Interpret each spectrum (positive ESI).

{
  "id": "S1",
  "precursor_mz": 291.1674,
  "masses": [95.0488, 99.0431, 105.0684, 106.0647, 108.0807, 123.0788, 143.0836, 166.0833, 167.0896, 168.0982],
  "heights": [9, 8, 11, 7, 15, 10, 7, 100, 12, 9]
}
Fragments with one fitting formula: 108.0807 C7H10N+. Formula candidates: C16H23N2O3+ (80% of fragment height). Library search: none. Eluted at 5.5 min.

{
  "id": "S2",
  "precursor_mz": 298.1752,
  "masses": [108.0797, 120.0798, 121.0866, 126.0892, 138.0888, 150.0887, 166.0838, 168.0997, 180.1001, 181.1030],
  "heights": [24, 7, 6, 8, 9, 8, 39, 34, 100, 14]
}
Formula candidates: C14H24N3O4+ (87% of fragment height); C19H24NO2+ (81% of fragment height). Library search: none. Eluted at 5.5 min.

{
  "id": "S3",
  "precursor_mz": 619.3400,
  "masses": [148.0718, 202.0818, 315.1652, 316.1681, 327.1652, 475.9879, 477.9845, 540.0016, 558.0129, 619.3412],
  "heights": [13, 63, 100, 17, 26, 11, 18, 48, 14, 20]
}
[M+Na]+ of C33H48N4O6, probably Stercobilinogen, CCC1C(=O)NC(Cc2[nH]c(Cc3[nH]c(CC4NC(=O)C(C)C4CC)c(C)c3CCC(=O)O)c(CCC(=O)O)c2C)C1C. Eluted at 5.5 min.
Chance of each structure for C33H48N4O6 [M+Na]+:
  Stercobilinogen, CCC1C(=O)NC(Cc2[nH]c(Cc3[nH]c(CC4NC(=O)C(C)C4CC)c(C)c3CCC(=O)O)c(CCC(=O)O)c2C)C1C, p=70%
  something else, p=30%

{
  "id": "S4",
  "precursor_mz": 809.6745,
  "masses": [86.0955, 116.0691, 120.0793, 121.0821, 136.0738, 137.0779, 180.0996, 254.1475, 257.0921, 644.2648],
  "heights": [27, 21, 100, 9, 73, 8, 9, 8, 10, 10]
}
Fragments with one fitting formula: 116.0691 C5H10NO2+, 86.0955 C5H12N+. Formula: undetermined. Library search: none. Eluted at 5.6 min.

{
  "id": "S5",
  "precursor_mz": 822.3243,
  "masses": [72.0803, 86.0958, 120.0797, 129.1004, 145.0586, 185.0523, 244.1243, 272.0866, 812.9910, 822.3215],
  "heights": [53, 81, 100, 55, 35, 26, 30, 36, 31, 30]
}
Fragments with one fitting formula: 86.0958 C5H12N+, 72.0803 C4H10N+. Formula: undetermined. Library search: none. Eluted at 5.6 min.

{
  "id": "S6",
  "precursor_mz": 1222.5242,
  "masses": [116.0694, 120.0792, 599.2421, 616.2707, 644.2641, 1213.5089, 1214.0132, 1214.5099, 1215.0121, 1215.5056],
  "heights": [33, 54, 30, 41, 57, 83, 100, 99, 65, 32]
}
Fragments with one fitting formula: 116.0694 C5H10NO2+. Formula: undetermined. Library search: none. Eluted at 5.6 min.

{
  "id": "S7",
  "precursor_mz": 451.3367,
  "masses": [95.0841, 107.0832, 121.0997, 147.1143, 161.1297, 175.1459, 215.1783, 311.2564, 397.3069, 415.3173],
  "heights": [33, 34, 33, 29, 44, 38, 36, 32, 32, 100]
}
Likely formula C27H46O5 ([M+H]+, ion C27H47O5+). Class: Steroids and steroid derivatives. Eluted at 6.0 min.
Chance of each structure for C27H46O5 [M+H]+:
  3alpha,7alpha,24-trihydroxy-5beta-cholestan-26-oic acid, CC(CCC(O)C(C)C(=O)O)C1CCC2C3C(O)CC4CC(O)CCC4(C)C3CCC12C, p=6%
  CC(CCC(O)C(C)C(=O)O)C1CCC2C3CC(O)C4CC(O)CCC4(C)C3CCC12C, p=5%
  CC(CCCC(CO)C(=O)O)C1CCC2C3C(O)CC4CC(O)CCC4(C)C3CCC12C (in silico), p=4%
  something else, p=85%
Peak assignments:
  95.0841 C7H11+
  107.0832 C8H11+
  121.0997 C9H13+
  147.1143 C11H15+
  161.1297 C12H17+
  175.1459 C13H19+
  215.1783 C16H23+
  311.2564 C19H35O3+
  397.3069 C27H41O2+ (3 H2O lost)
  415.3173 C27H43O3+ (2 H2O lost)

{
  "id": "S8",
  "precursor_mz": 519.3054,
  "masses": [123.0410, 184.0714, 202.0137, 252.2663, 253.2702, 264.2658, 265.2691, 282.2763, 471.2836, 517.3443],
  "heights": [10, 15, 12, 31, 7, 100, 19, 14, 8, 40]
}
Best ion formula, uncertain: C25H47N2O7S+. Eluted at 6.1 min.
Peak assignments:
  123.0410 C2H7N2O4+
  252.2663 C17H34N+
  264.2658 C18H34N+
  282.2763 C18H36NO+
  471.2836 C24H43N2O5S+ (CH4O2 lost)

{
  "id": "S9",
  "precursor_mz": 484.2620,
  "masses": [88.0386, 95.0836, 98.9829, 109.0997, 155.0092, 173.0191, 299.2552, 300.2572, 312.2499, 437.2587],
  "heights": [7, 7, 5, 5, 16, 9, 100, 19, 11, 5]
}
Tentatively the lipid LPS 15:0 (C21H42NO9P, [M+H]+). Eluted at 6.1 min.
Peak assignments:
  88.0386 C3H6NO2+
  95.0836 C7H11+
  98.9829 H4O4P+
  109.0997 C8H13+
  155.0092 C3H8O5P+
  173.0191 C3H10O6P+
  299.2552 C18H35O3+
  312.2499 C18H34NO3+

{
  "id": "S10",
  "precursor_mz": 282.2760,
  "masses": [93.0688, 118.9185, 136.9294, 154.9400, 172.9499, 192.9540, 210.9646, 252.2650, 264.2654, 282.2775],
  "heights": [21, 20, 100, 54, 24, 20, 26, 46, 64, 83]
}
The ion is C18H36NO+. This scan alone may not settle the call. Much of the strong signal is not assigned to this ion. Eluted at 6.2 min.

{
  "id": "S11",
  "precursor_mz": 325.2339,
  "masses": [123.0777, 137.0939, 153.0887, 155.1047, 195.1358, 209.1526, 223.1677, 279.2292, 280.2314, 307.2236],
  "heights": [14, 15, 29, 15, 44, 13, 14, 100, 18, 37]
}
Best ion formula, uncertain: C19H33O4+. Eluted at 6.2 min.
Peak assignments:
  137.0939 C9H13O+
  153.0887 C9H13O2+
  155.1047 C9H15O2+
  195.1358 C12H19O2+
  209.1526 C13H21O2+
  223.1677 C14H23O2+
  279.2292 C18H31O2+ (CH2O2 lost)
  307.2236 C19H31O3+ (H2O lost)

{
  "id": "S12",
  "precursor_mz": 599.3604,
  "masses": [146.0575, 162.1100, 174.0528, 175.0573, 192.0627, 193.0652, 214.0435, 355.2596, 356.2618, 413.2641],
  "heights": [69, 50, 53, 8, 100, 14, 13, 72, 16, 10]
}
Best ion formula, uncertain: C34H51N2O7+. Eluted at 6.2 min.
Chance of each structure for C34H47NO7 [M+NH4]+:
  CC(CCC(=O)O)C1CCC2C3C(O)CC4CC(OC(=O)CC5C(=O)Nc6ccccc65)CCC4(C)C3CC(O)C12C (in silico), p=21%
  something else, p=79%
Peak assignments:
  146.0575 C9H8NO+
  162.1100 C7H16NO3+
  174.0528 C10H8NO2+
  192.0627 C10H10NO3+

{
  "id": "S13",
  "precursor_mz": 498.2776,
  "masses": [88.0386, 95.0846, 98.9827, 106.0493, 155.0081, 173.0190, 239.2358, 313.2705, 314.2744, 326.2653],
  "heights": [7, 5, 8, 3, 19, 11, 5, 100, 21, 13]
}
Likely the lipid LPS 16:0 (C22H44NO9P, [M+H]+). Eluted at 6.5 min.
Peak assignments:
  88.0386 C3H6NO2+
  95.0846 C7H11+
  98.9827 H4O4P+
  155.0081 C3H8O5P+
  173.0190 C3H10O6P+
  239.2358 C16H31O+
  313.2705 C19H37O3+
  326.2653 C19H36NO3+

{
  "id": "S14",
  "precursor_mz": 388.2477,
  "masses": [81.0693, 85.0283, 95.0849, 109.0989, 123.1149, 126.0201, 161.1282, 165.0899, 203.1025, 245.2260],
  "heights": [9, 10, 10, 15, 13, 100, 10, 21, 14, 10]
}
Likely the lipid FA 18:2 amide of taurine (C20H37NO4S, [M+H]+). Eluted at 6.5 min.
Peak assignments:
  81.0693 C6H9+
  85.0283 C4H5O2+
  95.0849 C7H11+
  109.0989 C8H13+
  123.1149 C9H15+
  126.0201 C2H8NO3S+
  165.0899 C10H13O2+

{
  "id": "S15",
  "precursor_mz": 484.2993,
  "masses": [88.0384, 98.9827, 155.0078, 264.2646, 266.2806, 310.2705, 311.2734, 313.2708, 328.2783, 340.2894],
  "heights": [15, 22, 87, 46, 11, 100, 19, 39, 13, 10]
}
Fragments with one fitting formula: 88.0384 C3H6NO2+. Formula: undetermined. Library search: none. Eluted at 6.6 min.

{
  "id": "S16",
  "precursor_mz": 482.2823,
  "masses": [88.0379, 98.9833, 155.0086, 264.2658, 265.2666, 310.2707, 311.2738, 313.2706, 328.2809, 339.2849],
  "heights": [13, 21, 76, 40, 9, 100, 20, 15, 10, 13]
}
Fragments with one fitting formula: 88.0379 C3H6NO2+. Formula candidates: C24H40N3O7+ (90% of fragment height). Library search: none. Eluted at 6.6 min.

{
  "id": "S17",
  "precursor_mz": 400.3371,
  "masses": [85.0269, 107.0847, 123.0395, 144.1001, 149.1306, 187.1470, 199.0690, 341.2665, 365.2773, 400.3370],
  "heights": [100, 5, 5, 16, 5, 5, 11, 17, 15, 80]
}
Best ion formula, uncertain: C23H46NO4+. Class: Fatty Acyls. Eluted at 6.8 min.
Peak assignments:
  85.0269 C4H5O2+
  107.0847 C8H11+
  144.1001 C7H14NO2+
  149.1306 C11H17+
  187.1470 C14H19+
  341.2665 C20H37O4+ (C3H9N lost)
  400.3370 C23H46NO4+ precursor

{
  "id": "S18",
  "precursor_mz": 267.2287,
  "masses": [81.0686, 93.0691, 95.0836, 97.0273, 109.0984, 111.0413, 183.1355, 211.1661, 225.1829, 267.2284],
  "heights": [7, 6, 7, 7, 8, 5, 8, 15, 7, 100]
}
Losses from the precursor: C3H6 to 225.1829, C4H8 to 211.1661. Formula: undetermined. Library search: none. Eluted at 6.9 min.

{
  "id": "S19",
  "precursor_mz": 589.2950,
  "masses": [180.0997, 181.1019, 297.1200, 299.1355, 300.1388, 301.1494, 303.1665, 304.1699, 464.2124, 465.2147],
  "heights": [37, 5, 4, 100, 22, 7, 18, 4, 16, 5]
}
[M+H]+ of C33H40N4O6; a weak lead is C=CC1=C(C)C(Cc2[nH]c(Cc3[nH]c(C=C4NC(=O)C(C)=C4CC)c(C)c3CCC(=O)O)c(CCC(=O)O)c2C)NC1=O or something close to it. Class: Tetrapyrroles and derivatives. Eluted at 7.0 min.
Peak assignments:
  180.0997 C10H14NO2+
  464.2124 C26H30N3O5+

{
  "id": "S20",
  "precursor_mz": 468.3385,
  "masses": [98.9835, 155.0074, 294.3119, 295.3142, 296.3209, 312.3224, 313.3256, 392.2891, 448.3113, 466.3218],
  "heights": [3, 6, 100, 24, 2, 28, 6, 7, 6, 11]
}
Tentatively the lipid LPE O-18:1 (C23H48NO6P, [M+H]+). The selected precursor is its M+2 isotope peak. Eluted at 7.3 min.

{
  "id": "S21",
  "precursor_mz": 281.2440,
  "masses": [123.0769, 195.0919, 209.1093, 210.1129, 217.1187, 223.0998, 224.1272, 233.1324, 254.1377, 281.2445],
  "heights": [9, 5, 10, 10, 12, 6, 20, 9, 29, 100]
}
Best ion formula, uncertain: C18H33O2+. This scan alone may not settle the call. Eluted at 7.3 min.

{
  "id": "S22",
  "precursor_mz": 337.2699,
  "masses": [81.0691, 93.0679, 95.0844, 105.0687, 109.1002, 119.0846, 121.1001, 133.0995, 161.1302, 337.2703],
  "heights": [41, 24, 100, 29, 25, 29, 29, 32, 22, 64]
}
Tentatively the lipid MG 18:2 (C21H38O4, [M+H-H2O]+). Eluted at 7.5 min.
Peak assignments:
  81.0691 C6H9+
  93.0679 C7H9+
  95.0844 C7H11+
  105.0687 C8H9+
  109.1002 C8H13+
  119.0846 C9H11+
  121.1001 C9H13+
  133.0995 C10H13+
  161.1302 C12H17+
  337.2703 C21H37O3+ precursor

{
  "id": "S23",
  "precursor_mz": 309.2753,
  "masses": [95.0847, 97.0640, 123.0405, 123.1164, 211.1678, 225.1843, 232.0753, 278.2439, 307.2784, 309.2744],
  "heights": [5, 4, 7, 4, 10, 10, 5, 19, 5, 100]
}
Best ion formula, uncertain: C20H37O2+. This scan alone may not settle the call. Eluted at 7.6 min.

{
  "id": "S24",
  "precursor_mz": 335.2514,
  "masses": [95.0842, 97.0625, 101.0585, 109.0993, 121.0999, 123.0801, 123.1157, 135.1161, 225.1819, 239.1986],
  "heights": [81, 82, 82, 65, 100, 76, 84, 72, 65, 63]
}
Best ion formula, uncertain: C19H36NaO3+. Another ion of the same compound would help confirm this. Eluted at 8.3 min.
Peak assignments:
  101.0585 C5H9O2+
  123.0801 C8H11O+
  123.1157 C9H15+
  135.1161 C10H15+

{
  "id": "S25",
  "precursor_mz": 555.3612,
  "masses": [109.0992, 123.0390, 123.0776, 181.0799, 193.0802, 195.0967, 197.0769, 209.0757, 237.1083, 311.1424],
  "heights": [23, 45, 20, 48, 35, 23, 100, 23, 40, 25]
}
Formula: undetermined. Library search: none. Eluted at 8.8 min.

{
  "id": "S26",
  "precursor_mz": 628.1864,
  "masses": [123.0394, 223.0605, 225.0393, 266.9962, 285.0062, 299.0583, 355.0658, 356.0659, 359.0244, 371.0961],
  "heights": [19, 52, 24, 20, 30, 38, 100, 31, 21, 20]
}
Formula: undetermined. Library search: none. Eluted at 8.9 min.

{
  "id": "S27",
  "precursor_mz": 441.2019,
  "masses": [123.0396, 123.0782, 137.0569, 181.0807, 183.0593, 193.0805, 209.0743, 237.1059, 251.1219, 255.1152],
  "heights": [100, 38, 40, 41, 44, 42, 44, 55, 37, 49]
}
Best ion formula, uncertain: C20H34NaO9+. This scan alone may not settle the call. Eluted at 9.6 min.
Peak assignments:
  123.0396 C5H8NaO2+
  137.0569 C6H10NaO2+
  181.0807 C8H14NaO3+
  193.0805 C9H14NaO3+
  237.1059 C11H18NaO4+
  251.1219 C12H20NaO4+

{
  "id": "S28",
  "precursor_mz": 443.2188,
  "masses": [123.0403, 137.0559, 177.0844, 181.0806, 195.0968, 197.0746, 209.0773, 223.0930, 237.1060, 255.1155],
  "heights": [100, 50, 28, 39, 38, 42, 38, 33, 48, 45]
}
Formula candidates: C21H35N2O6S+ (100% of fragment height). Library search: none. Eluted at 10.0 min.

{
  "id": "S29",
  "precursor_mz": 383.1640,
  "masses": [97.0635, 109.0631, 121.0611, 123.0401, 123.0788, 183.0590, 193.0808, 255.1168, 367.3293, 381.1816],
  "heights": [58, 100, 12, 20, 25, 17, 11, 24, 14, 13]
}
Formula candidates: C14H27N2O10+ (91% of fragment height). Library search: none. Eluted at 10.2 min.

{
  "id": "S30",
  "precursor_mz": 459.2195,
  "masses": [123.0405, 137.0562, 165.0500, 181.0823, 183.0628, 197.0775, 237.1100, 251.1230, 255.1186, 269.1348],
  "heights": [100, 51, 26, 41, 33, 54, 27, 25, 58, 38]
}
Best ion formula, uncertain: C20H36NaO10+. Another ion of the same compound would help confirm this. Eluted at 12.0 min.
Peak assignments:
  123.0405 C5H8NaO2+
  137.0562 C6H10NaO2+
  165.0500 C7H10NaO3+
  181.0823 C8H14NaO3+
  251.1230 C12H20NaO4+

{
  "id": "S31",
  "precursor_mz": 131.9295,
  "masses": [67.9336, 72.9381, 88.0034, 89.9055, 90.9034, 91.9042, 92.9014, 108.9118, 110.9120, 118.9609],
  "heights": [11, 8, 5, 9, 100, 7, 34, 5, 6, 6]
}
Reads as inorganic or metal-containing ion. Eluted at 12.3 min.

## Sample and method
Species: Mus musculus
Mass spectrometer: maXis
Preparation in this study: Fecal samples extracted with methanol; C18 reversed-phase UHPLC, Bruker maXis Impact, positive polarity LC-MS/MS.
Material: feces
Extract: methanol
Method: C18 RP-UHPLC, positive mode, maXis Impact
Title: SEED Mouse Fecal
